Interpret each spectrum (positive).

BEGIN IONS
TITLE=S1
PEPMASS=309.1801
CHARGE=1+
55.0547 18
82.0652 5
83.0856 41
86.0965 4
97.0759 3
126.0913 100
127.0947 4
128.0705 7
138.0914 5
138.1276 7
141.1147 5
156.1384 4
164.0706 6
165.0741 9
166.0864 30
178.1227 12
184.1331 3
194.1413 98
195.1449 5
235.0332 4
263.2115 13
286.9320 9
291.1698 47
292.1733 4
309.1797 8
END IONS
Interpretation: Ion formula probably C16H25N2O4+. A better scan would help confirm this. Confidence 0.73. Elutes at 184 s.
Peaks: 55.0547 C4H7+ | 82.0652 C5H8N+ | 83.0856 C6H11+ | 126.0913 C7H12NO+ | 128.0705 C6H10NO2+ | 138.0914 C8H12NO+ | 138.1276 C9H16N+ | 164.0706 C9H10NO2+ | 166.0864 C9H12NO2+ | 178.1227 C11H16NO+ | 194.1413 C11H18N2O+• | 291.1698 C16H23N2O3+ | 309.1797 C16H25N2O4+ (precursor)

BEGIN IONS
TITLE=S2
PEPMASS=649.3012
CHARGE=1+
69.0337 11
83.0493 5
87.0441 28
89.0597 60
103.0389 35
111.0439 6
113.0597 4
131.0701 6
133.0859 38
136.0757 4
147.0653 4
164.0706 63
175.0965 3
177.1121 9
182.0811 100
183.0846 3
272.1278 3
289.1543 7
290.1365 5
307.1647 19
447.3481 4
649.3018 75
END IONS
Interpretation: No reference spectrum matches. Ranked ion formulas (unconfirmed): C25H49N2O17+ (score 0.20, explains 95%). Fragments with one fitting formula: 131.0701 C6H11O3+, 111.0439 C6H7O2+, 103.0389 C4H7O3+, 89.0597 C4H9O2+, 87.0441 C4H7O2+, 69.0337 C4H5O+. Often a marker: 89.0597 (polyethylene glycol unit); isomers are possible. Elutes at 185 s.

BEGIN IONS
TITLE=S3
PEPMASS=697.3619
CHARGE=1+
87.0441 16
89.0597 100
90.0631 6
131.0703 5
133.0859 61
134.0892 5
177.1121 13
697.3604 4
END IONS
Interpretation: Ion formula probably C32H57O16+. A better scan would help confirm this. Confidence 0.66. Elutes at 186 s.
Peaks: 87.0441 C4H7O2+ | 89.0597 C4H9O2+ | 131.0703 C6H11O3+ | 177.1121 C8H17O4+ | 697.3604 C32H57O16+ (precursor)

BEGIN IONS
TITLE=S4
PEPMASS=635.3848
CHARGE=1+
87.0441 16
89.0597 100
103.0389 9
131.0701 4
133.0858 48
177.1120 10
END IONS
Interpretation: Likely HO-PEG14-OH, OCCOCCOCCOCCOCCOCCOCCOCCOCCOCCOCCOCCOCCOCCO (C28H58O15, [M+H]+). Class: Organooxygen compounds. Confidence 0.83. Elutes at 187 s.
Peaks: 87.0441 C4H7O2+ | 89.0597 C4H9O2+ (*CCOCCO) | 103.0389 C4H7O3+ | 131.0701 C6H11O3+ | 177.1120 C8H17O4+ (*CCOCCOCCOCCO)
Ranked candidates for C28H58O15 [M+H]+: HO-PEG14-OH, OCCOCCOCCOCCOCCOCCOCCOCCOCCOCCOCCOCCOCCOCCO: 83% | none of these: 17%

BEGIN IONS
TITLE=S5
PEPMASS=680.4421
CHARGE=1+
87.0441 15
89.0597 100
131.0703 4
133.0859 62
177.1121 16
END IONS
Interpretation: Likely formula C30H62O15 ([M+NH4]+, ion C30H66NO15+). Class: Organooxygen compounds. Confidence 0.87. Elutes at 187 s.
Peaks: 87.0441 C4H7O2+ | 89.0597 C4H9O2+ | 177.1121 C8H17O4+
Ranked candidates for C30H62O15 [M+NH4]+: CCOCCOCCOCCOCCOCCOCCOCCOCCOCCOCCOCCOCCOCCOCCO: 43% | OCCOCCOCCOCCOCCOCCOCCCCOCCOCCOCCOCCOCCOCCOCCO: 17% | none of these: 40%

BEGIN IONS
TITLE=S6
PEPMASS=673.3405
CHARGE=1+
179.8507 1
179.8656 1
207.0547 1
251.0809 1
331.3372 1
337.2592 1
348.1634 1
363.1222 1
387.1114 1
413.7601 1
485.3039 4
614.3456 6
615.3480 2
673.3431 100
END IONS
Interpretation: The ion is C28H58KO15+. This ion alone may not settle the call. Elutes at 187 s.

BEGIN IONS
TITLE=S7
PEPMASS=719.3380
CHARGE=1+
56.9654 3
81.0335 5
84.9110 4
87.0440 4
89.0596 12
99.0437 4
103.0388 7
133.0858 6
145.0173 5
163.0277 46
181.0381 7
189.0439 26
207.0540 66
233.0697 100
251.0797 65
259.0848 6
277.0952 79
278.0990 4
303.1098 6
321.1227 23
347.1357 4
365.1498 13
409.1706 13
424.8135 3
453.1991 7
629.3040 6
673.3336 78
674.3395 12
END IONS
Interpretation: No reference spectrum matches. No formula scored well. Neutral losses: CH2O2 to 673.3336. Fragments with one fitting formula: 103.0388 C4H7O3+, 89.0596 C4H9O2+. Elutes at 187 s.

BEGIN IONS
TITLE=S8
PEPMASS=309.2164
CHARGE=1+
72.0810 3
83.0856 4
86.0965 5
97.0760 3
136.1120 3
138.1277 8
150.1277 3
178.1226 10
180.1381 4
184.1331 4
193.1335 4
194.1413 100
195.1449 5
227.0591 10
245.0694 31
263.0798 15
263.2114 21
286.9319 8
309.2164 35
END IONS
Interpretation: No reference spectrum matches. No formula scored well. Neutral losses: CH2O2 to 263.2114. Fragments with one fitting formula: 138.1277 C9H16N+. Elutes at 190 s.

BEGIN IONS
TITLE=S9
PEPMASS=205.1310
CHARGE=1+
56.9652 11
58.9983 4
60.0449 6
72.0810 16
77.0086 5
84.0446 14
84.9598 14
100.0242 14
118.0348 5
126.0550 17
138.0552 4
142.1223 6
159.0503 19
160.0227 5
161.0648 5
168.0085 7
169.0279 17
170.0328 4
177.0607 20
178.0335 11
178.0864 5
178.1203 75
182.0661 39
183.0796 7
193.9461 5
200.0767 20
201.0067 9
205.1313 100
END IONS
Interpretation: Ion formula probably C10H18N2NaO+. Elutes at 190 s.

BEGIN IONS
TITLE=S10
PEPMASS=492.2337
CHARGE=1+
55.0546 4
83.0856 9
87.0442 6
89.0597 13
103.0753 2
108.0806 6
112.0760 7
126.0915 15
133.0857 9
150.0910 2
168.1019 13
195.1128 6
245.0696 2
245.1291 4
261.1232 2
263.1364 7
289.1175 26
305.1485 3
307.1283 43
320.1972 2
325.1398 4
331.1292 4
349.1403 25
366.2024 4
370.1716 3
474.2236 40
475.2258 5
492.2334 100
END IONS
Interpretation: Ion formula probably C24H34N3O8+. Confidence 0.58. Elutes at 190 s.
Peaks: 55.0546 C4H7+ | 83.0856 C6H11+ | 87.0442 C4H7O2+ | 89.0597 C4H9O2+ | 103.0753 C5H11O2+ | 108.0806 C7H10N+ | 112.0760 C6H10NO+ | 126.0915 C7H12NO+ | 150.0910 C9H12NO+ | 168.1019 C9H14NO2+ | 195.1128 C10H15N2O2+ | 245.1291 C14H17N2O2+ | 261.1232 C14H17N2O3+ | 289.1175 C15H17N2O4+ | 305.1485 C16H21N2O4+ | 307.1283 C15H19N2O5+ | 320.1972 C17H26N3O3+ | 325.1398 C15H21N2O6+ | 331.1292 C17H19N2O5+ | 349.1403 C17H21N2O6+ | 366.2024 C18H28N3O5+ | 474.2236 C24H32N3O7+ | 492.2334 C24H34N3O8+ (precursor)

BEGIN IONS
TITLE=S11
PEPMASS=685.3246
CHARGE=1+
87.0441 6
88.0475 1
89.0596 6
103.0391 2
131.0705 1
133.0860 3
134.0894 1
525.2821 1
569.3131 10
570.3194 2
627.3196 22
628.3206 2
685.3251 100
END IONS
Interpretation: Ion formula probably C28H54NaO17+. Confidence 0.51. Elutes at 191 s.
Peaks: 87.0441 C4H7O2+ | 89.0596 C4H9O2+ | 103.0391 C4H7O3+ | 569.3131 C24H50NaO13+ | 685.3251 C28H54NaO17+ (precursor)

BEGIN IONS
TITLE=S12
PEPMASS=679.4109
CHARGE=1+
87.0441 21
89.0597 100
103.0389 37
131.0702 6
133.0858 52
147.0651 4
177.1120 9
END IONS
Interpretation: Likely HO-PEG15-OH, OCCOCCOCCOCCOCCOCCOCCOCCOCCOCCOCCOCCOCCOCCOCCO (C30H62O16, [M+H]+). Class: Organooxygen compounds. Confidence 0.85. Elutes at 192 s.
Peaks: 87.0441 C4H7O2+ | 89.0597 C4H9O2+ (*CCOCCO) | 103.0389 C4H7O3+ | 131.0702 C6H11O3+ | 177.1120 C8H17O4+ (*CCOCCOCCOCCO)
Ranked candidates for C30H62O16 [M+H]+: HO-PEG15-OH, OCCOCCOCCOCCOCCOCCOCCOCCOCCOCCOCCOCCOCCOCCOCCO: 85% | none of these: 15%

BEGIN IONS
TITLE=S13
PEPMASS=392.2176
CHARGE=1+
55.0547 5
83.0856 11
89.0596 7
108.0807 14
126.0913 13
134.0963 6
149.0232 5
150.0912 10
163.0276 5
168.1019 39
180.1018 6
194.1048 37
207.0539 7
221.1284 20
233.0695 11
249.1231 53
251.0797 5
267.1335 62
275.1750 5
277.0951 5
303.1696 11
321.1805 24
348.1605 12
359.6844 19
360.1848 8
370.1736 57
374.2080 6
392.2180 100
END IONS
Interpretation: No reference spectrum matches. No formula scored well. Fragments with one fitting formula: 150.0912 C9H12NO+, 134.0963 C9H12N+, 126.0913 C7H12NO+, 108.0807 C7H10N+, 89.0596 C4H9O2+, 83.0856 C6H11+, 55.0547 C4H7+. Elutes at 192 s.

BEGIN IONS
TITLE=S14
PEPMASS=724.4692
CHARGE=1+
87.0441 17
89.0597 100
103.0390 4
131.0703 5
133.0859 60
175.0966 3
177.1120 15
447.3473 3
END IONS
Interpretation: Ion formula probably C32H70NO16+. Confidence 0.59. Elutes at 192 s.
Peaks: 87.0441 C4H7O2+ | 89.0597 C4H9O2+ | 131.0703 C6H11O3+ | 177.1120 C8H17O4+
Ranked candidates for C32H66O16 [M+NH4]+: OCCOCCOCCOCCOCCOCCOCCOCCCCOCCOCCOCCOCCOCCOCCOCCO (in silico): 11% | CCOCCOCCOCCOCCOCCOCCOCCOCCOCCOCCOCCOCCOCCOCCOCCO: 4% | none of these: 85%

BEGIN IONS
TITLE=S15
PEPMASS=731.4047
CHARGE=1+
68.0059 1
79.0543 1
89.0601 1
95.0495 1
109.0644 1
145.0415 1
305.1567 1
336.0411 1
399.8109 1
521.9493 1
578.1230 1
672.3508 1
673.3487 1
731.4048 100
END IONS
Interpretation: Ion formula probably C31H64NaO17+. This ion alone may not settle the call. Confidence 0.64. Elutes at 194 s.
Peaks: 79.0543 C6H7+ | 89.0601 C4H9O2+ | 95.0495 C6H7O+ | 109.0644 C7H9O+ | 305.1567 C12H26NaO7+ | 731.4048 C31H64NaO17+ (precursor)

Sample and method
Organism: Homo sapiens
MS platform: Q Exactive
Study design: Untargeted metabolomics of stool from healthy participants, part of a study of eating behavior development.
Extract: ethanol-water (9:1)
Clinical group: healthy
Material: stool
Method: C18 RP-UHPLC, Q Exactive, positive mode
Data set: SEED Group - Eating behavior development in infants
Keywords: Metabolomics
Repository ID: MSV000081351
